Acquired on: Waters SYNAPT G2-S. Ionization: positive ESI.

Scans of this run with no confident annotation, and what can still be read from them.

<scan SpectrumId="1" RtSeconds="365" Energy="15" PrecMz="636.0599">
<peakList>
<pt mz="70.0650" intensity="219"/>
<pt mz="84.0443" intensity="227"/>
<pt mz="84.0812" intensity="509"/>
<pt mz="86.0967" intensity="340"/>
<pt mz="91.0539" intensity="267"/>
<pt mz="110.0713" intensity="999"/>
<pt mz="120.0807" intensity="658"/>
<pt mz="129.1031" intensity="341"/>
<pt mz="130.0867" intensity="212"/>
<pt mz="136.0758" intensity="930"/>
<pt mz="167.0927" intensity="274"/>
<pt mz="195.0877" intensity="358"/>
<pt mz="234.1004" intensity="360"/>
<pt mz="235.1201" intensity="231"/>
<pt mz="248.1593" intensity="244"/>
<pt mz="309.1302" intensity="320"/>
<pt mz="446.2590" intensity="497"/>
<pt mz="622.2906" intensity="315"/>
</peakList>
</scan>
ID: Tentative formulas, best first: C21H24N3O16P2+ (89% of fragment height). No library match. The spectrum may be mixed.

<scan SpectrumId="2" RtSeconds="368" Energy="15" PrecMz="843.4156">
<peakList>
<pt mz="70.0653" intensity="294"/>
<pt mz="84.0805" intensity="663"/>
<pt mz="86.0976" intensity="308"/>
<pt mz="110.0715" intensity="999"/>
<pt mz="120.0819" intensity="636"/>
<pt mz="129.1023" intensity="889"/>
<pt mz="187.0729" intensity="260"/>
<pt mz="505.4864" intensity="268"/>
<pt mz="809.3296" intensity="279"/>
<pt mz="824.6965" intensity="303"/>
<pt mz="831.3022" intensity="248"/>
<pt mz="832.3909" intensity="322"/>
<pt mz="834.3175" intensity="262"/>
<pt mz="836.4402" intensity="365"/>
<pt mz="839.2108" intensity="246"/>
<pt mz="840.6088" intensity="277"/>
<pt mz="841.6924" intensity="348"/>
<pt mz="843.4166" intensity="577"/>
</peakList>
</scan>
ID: No confident formula. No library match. The spectrum may be mixed.

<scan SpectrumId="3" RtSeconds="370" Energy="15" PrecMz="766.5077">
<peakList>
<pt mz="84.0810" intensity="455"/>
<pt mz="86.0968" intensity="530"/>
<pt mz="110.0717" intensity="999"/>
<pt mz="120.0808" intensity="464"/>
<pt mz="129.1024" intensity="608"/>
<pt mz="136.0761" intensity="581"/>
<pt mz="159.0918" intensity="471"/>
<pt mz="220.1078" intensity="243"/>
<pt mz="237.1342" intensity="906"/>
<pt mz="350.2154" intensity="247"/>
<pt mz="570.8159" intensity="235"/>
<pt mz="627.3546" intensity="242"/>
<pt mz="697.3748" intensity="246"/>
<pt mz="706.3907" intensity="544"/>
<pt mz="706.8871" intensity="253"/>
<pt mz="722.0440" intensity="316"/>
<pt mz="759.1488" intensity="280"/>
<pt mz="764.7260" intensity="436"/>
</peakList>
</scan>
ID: No confident formula. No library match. The spectrum may be mixed.

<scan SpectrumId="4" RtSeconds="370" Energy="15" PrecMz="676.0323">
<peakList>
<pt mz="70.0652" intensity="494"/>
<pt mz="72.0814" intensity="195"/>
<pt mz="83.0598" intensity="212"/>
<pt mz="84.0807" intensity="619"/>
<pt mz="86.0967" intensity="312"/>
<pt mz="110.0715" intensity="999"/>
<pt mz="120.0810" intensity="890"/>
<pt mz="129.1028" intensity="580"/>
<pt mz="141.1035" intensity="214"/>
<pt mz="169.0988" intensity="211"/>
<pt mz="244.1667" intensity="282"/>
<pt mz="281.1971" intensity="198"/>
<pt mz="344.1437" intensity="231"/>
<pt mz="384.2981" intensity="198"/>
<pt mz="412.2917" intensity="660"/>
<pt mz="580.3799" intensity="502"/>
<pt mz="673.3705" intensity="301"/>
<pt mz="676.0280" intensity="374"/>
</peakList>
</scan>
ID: No confident formula. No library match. The spectrum may be mixed.

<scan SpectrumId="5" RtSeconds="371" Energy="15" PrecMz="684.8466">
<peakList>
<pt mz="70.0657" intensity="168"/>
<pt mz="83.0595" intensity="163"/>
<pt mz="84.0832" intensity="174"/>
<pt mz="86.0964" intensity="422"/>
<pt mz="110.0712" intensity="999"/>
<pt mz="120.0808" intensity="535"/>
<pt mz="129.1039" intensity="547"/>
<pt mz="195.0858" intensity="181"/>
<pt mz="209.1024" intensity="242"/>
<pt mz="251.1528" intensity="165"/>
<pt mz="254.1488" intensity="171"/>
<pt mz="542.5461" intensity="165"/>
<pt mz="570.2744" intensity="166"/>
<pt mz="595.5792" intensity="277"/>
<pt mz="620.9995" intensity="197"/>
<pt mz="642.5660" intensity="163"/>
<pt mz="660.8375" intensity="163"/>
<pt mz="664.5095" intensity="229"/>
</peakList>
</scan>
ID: No confident formula. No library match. The spectrum may be mixed.

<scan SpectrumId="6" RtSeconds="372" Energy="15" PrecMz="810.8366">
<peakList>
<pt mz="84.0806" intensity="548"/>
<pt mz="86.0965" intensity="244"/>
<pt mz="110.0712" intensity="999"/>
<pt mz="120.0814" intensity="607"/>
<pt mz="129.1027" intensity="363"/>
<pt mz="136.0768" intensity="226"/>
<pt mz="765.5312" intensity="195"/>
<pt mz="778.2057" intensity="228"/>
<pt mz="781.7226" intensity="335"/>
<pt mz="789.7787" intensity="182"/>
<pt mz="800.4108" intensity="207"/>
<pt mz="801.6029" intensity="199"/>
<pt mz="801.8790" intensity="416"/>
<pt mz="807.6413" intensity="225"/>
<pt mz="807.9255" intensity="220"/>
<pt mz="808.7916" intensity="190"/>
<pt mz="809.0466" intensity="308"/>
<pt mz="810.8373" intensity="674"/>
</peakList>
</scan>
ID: No confident formula. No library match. The spectrum may be mixed.

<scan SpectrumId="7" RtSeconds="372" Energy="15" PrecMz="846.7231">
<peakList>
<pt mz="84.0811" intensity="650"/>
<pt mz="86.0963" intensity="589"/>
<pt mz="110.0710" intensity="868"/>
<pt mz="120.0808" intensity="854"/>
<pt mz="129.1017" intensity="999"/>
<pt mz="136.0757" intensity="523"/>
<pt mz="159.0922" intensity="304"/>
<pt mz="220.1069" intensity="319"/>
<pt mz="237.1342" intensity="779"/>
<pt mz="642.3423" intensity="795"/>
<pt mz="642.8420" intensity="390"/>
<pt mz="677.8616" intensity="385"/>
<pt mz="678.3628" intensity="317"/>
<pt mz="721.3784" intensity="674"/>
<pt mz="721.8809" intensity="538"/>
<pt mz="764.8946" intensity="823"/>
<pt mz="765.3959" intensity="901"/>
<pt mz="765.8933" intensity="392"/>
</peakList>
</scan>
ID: No confident formula. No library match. The spectrum may be mixed.

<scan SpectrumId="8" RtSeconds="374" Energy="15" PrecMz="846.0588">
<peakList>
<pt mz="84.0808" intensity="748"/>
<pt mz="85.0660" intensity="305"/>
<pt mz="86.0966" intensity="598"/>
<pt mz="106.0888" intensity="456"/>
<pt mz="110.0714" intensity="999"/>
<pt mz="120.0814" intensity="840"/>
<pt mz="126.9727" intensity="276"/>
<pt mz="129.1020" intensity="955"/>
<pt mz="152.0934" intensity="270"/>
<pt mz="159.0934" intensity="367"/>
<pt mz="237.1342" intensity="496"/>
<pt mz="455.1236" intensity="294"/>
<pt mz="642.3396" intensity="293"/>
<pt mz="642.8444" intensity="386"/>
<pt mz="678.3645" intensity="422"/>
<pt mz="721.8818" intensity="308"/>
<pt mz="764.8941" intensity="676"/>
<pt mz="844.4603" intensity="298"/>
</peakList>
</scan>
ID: No confident formula. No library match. The spectrum may be mixed.

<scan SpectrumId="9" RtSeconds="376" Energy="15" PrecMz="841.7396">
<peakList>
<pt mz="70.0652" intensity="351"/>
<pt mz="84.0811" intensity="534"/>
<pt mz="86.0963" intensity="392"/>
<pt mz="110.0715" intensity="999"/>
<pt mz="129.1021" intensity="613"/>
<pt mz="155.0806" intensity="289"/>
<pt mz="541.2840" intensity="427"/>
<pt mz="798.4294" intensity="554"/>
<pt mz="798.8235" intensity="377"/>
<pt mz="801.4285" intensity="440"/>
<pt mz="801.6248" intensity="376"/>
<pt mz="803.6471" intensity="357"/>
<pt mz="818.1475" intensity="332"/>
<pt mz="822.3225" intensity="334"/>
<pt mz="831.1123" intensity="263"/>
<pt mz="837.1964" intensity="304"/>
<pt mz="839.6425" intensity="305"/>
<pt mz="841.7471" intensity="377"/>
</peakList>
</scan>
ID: No confident formula. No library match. The spectrum may be mixed.

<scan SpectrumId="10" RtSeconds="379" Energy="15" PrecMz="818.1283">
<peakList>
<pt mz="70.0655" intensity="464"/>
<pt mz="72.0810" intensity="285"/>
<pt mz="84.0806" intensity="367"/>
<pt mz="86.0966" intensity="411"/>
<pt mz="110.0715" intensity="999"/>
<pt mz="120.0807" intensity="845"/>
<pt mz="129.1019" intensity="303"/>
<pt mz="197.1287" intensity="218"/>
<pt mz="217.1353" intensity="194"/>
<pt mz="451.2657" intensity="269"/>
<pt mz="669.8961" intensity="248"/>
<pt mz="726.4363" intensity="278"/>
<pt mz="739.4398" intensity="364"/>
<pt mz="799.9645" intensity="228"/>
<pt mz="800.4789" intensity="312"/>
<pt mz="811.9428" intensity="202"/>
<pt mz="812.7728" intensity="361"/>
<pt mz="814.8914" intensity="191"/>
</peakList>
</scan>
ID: No confident formula. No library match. The spectrum may be mixed.

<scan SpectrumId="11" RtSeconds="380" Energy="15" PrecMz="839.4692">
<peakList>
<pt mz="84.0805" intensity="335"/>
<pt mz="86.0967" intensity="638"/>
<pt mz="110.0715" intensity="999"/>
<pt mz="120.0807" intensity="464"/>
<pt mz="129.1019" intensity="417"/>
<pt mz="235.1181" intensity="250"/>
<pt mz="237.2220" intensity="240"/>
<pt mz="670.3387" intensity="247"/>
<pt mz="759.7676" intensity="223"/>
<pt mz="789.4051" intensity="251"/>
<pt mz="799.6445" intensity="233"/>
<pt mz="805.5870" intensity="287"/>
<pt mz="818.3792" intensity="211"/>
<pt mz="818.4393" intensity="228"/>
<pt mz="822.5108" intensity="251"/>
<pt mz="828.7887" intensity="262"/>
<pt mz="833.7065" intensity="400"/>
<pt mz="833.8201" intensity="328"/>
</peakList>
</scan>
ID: No confident formula. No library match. The spectrum may be mixed.

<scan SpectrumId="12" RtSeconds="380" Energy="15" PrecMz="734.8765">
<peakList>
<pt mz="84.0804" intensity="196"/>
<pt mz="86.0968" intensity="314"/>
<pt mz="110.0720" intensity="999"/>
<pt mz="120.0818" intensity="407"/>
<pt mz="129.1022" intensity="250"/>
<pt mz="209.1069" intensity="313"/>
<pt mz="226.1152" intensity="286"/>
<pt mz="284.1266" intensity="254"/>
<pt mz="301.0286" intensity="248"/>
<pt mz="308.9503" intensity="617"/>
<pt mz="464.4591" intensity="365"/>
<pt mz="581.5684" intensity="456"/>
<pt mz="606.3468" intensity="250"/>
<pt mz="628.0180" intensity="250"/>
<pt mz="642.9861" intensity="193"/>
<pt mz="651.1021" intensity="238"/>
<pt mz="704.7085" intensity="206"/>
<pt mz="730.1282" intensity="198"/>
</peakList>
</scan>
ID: No confident formula. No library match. The spectrum may be mixed.

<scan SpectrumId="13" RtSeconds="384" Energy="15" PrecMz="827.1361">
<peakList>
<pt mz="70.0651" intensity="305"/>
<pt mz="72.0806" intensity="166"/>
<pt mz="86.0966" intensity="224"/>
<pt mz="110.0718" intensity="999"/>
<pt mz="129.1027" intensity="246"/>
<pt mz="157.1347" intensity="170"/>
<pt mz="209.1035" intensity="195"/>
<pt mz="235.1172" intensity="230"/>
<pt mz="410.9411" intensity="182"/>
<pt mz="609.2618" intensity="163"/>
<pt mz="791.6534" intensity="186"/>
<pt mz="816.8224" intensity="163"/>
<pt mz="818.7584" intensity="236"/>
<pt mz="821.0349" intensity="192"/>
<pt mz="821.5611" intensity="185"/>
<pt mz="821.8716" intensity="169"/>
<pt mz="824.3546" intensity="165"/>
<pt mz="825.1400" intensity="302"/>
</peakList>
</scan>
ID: No confident formula. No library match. The spectrum may be mixed.

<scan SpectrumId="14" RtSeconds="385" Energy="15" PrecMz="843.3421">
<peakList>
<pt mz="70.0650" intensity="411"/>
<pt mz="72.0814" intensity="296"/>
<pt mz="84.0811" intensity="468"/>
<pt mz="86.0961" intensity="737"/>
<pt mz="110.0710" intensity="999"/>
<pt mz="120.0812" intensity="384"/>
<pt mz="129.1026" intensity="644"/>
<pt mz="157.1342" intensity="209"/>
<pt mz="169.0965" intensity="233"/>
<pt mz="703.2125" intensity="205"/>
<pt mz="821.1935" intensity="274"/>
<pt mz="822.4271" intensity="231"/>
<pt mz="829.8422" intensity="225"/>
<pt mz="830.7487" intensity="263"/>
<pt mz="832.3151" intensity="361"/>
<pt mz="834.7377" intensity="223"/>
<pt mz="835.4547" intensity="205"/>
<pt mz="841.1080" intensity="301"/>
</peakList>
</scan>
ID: No confident formula. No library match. The spectrum may be mixed.

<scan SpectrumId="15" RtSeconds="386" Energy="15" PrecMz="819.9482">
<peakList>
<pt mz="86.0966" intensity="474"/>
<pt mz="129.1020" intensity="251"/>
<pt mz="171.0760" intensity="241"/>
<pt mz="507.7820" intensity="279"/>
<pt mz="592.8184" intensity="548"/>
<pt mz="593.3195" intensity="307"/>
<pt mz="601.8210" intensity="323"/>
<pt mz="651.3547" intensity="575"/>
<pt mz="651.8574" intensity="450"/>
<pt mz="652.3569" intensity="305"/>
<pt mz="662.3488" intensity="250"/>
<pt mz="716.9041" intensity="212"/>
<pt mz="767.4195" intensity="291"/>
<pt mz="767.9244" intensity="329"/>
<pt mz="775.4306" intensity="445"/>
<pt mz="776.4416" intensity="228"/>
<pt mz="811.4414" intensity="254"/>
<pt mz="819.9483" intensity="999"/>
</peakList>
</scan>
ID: No confident formula. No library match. The spectrum may be mixed.

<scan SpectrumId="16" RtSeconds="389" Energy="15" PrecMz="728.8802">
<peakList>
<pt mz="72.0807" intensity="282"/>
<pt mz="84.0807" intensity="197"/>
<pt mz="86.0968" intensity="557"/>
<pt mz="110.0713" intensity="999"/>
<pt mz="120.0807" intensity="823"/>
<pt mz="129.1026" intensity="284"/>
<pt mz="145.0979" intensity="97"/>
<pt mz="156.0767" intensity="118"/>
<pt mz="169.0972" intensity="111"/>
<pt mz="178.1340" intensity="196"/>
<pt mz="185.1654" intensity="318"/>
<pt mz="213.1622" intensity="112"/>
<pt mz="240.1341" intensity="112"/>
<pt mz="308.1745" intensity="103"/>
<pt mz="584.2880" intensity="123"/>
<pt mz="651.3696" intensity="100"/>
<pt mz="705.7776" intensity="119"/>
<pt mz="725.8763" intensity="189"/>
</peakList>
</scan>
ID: No confident formula. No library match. The spectrum may be mixed.

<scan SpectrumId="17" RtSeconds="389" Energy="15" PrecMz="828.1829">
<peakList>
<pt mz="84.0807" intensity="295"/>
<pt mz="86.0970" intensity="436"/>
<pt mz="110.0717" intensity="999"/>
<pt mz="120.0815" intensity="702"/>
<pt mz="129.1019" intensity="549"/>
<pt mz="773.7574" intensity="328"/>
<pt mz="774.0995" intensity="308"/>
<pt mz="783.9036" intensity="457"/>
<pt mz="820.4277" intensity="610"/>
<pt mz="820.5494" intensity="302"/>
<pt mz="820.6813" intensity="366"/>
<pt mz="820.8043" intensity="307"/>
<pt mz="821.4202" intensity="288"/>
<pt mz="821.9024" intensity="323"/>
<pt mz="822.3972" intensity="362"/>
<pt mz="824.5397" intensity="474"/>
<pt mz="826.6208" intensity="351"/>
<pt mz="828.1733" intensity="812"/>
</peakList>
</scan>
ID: No confident formula. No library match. The spectrum may be mixed.

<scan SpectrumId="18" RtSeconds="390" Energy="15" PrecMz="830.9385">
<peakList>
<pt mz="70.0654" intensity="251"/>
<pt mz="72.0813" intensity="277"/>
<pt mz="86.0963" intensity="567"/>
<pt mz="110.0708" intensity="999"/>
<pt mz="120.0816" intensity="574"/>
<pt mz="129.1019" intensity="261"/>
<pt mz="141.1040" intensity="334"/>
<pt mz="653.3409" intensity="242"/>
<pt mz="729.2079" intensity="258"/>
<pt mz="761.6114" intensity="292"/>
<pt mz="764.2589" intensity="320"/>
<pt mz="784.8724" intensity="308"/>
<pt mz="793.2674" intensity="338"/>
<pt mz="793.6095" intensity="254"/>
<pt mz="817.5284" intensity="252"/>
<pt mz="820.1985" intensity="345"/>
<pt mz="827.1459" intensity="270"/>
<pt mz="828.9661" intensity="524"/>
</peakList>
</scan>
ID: No confident formula. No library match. The spectrum may be mixed.

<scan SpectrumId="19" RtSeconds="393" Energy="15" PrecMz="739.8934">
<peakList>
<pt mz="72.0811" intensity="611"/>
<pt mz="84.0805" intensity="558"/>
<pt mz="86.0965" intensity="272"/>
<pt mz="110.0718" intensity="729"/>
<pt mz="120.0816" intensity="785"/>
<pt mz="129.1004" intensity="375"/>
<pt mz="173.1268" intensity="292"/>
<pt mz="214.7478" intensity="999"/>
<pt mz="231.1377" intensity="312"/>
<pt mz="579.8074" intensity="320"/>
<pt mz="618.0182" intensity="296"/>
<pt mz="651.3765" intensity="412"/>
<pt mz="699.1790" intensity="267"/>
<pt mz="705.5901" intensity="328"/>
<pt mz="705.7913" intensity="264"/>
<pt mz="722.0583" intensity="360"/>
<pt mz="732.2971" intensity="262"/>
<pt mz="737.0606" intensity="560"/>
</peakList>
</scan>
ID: No confident formula. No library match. The spectrum may be mixed.

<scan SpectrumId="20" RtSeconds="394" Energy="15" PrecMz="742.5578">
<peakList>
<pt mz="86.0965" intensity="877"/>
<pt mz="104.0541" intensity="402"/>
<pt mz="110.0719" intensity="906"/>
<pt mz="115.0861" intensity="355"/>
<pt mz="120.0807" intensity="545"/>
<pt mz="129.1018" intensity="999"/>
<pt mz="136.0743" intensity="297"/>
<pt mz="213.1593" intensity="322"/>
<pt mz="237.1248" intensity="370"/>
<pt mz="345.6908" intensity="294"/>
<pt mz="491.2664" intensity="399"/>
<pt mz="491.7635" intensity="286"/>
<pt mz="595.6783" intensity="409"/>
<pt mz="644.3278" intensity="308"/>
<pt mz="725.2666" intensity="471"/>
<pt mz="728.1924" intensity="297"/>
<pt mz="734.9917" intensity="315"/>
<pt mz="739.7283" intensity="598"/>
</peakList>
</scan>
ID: No confident formula. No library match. The spectrum may be mixed.

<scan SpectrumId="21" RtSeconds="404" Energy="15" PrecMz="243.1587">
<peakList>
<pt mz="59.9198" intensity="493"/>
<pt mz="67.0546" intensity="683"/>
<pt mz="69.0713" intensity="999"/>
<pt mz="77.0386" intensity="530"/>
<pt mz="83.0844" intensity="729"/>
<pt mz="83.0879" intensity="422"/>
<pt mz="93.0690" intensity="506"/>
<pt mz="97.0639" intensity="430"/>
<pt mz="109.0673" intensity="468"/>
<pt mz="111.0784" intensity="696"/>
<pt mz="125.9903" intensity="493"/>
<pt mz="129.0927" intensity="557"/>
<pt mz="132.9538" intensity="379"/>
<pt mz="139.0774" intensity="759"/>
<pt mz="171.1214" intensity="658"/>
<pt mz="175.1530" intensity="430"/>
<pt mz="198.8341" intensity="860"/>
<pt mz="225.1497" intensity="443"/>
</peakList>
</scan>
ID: Ion formula probably C13H23O4+. Some main peaks are unassigned, so the spectrum may be mixed.

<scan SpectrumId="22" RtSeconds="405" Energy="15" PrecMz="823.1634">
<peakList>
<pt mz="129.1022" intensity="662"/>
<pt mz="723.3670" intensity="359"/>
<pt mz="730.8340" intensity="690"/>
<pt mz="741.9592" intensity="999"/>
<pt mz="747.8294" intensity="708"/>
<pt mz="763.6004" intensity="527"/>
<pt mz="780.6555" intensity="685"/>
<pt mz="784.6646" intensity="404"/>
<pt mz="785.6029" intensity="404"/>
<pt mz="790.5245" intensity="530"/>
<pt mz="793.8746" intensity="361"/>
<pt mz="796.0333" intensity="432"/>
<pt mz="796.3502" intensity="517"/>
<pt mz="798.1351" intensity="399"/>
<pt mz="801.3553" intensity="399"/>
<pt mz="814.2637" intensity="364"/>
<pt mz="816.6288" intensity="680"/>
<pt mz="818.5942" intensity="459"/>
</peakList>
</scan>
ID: No confident formula. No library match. The spectrum may be mixed.

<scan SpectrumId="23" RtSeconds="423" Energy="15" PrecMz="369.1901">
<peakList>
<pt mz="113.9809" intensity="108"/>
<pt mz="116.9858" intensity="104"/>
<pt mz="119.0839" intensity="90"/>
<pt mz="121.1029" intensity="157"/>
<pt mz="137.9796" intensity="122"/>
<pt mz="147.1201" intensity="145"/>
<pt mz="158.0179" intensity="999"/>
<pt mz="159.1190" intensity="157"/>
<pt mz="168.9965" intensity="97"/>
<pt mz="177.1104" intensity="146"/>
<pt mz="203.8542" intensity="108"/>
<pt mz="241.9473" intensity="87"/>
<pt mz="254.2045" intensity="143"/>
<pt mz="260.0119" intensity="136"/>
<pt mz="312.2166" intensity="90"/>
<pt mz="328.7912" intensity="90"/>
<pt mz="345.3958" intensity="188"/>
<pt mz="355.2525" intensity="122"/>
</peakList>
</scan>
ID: No confident formula. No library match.

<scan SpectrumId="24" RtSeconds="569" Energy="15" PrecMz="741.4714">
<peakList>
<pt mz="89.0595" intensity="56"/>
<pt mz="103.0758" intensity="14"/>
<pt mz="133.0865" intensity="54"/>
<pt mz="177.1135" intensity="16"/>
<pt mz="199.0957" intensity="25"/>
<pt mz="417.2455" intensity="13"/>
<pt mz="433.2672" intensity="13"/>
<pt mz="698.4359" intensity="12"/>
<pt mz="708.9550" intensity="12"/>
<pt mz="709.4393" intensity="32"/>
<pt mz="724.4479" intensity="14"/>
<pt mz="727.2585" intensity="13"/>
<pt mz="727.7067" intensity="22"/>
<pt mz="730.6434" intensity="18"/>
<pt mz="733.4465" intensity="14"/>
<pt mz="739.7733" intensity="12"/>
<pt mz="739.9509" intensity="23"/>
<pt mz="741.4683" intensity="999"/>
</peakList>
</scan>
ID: Tentative formulas, best first: C35H69N2O14+ (59% of fragment height). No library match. The spectrum may be mixed.

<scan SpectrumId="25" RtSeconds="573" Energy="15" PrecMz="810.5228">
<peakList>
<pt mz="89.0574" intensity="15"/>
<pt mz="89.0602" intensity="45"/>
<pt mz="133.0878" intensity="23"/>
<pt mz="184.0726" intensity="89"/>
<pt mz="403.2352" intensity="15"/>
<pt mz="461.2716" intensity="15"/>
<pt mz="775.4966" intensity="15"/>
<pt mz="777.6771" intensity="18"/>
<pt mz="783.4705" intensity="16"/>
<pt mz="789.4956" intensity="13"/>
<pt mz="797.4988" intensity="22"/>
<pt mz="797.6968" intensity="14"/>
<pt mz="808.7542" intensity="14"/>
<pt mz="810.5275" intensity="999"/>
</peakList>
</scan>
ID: Reads as multiply charged ion. This ion alone may not settle the call. The spectrum may be mixed.
